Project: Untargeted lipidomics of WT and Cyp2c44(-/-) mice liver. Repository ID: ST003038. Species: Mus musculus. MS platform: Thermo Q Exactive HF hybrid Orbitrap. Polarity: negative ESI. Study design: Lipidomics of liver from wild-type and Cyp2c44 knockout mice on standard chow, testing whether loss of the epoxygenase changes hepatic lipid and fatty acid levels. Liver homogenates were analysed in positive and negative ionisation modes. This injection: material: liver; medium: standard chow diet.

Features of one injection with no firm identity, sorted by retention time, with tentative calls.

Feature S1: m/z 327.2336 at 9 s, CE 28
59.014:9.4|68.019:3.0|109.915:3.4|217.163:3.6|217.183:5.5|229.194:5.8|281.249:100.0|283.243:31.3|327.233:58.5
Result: The ion is C22H31O2-. A better scan would help confirm this. Much of the strong signal is not assigned to this ion. The spectrum may be mixed.

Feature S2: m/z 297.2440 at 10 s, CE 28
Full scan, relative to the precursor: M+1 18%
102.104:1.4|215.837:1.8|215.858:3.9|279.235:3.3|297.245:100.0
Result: The ion is C18H33O3-. A better scan would help confirm this.

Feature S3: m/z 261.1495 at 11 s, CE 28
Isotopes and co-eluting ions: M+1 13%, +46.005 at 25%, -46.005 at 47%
58.005:9.4|69.034:47.4 "C4H5O-"|69.962:10.5|95.022:10.7|144.944:11.6|152.049:67.2 "C8H8O3-•"|217.124:23.0 "C14H17O2- (C2H4O lost)"|217.170:20.0|243.140:19.7 "C16H19O2- (H2O lost)"|261.150:100.0 "C16H21O3- (precursor)"
Result: Tentative composition C16H21O3-. This ion alone may not settle the call. Estimated probability 0.71.

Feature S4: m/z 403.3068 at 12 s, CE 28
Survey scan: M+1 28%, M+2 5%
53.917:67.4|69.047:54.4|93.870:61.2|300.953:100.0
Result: Tentative composition C22H43O6-. Much of the strong signal is not assigned to this ion.

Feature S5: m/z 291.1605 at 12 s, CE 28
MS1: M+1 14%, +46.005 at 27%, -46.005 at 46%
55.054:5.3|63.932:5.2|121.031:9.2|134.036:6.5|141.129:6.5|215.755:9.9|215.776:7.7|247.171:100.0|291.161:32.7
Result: Losses from the precursor: CO2 to 247.171. Tentative formulas, best first: C17H23O4-, score 0.75. Assuming C17H23O4-: fragment formulas: 247.171 C16H23O2-, 141.129 C9H17O-.

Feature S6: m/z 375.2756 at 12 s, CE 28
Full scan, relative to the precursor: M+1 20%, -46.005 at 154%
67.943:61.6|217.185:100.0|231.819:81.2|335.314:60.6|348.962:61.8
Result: Tentative composition C20H39O6-. Much of the strong signal is not assigned to this ion.

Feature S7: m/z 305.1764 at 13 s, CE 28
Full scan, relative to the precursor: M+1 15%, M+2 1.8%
87.008:4.8 "C3H3O3-"|103.105:5.2|121.030:20.9 "C7H5O2-"|134.038:17.8 "C8H6O2-•"|146.043:4.9|147.009:6.6|153.129:16.8 "C10H17O-"|155.145:44.7 "C10H19O-"|157.175:5.6|160.968:5.4|261.185:14.1 "C17H25O2- (CO2 lost)"|289.753:4.9|300.956:10.6|305.177:100.0 "C18H25O4- (precursor)"
Result: [M-H]- of C18H26O4; probably Decyl hydrogen phthalate, CCCCCCCCCCOC(=O)c1ccccc1C(=O)O or a near isomer. Likely class: Benzene and substituted derivatives. Estimated probability 0.81.
Possible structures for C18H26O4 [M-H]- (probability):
- Monoisodecyl phthalate, CC(C)CCCCCCCOC(=O)c1ccccc1C(=O)O 0.07
- Decyl hydrogen phthalate, CCCCCCCCCCOC(=O)c1ccccc1C(=O)O 0.07
- something else 0.86

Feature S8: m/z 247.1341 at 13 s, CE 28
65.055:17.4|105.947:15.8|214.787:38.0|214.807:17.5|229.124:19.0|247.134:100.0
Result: Tentative composition C15H19O3-. The spectrum may be mixed.

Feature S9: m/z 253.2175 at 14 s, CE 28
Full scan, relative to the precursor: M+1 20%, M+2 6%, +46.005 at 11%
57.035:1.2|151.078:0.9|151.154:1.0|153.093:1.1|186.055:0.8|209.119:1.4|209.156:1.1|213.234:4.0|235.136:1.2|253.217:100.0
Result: Tentative composition C16H29O2-.

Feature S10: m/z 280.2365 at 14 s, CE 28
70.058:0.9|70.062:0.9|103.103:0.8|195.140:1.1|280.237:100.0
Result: Tentative composition C18H31O2-. The selected precursor is its M+1 isotope peak.

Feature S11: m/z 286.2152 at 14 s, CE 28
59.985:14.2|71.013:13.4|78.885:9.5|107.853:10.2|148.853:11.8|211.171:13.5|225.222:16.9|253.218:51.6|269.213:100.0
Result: Likely magnesium adduct ion: MgC18H30O-. Estimated probability 0.59.

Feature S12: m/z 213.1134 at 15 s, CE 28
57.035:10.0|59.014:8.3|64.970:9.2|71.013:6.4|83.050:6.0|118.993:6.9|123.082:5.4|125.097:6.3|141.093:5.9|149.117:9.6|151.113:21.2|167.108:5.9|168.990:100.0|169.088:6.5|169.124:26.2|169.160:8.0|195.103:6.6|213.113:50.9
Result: The ion is C11H17O4-. The spectrum may be mixed.

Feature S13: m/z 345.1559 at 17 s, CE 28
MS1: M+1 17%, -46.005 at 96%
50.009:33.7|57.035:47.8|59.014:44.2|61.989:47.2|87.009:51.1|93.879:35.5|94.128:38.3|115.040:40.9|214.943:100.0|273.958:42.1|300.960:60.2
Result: Tentative composition C16H25O8-. Much of the strong signal is not assigned to this ion.

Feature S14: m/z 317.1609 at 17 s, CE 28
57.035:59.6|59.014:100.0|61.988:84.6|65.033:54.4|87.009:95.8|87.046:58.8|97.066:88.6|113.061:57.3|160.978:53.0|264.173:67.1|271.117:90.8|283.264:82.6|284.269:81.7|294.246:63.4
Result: Tentative composition C15H25O7-. The spectrum may be mixed.

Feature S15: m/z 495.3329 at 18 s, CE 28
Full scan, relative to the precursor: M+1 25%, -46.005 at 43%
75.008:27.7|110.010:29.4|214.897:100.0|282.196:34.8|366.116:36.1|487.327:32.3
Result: Tentative composition C28H47O7-. A better scan would help confirm this. Much of the strong signal is not assigned to this ion.
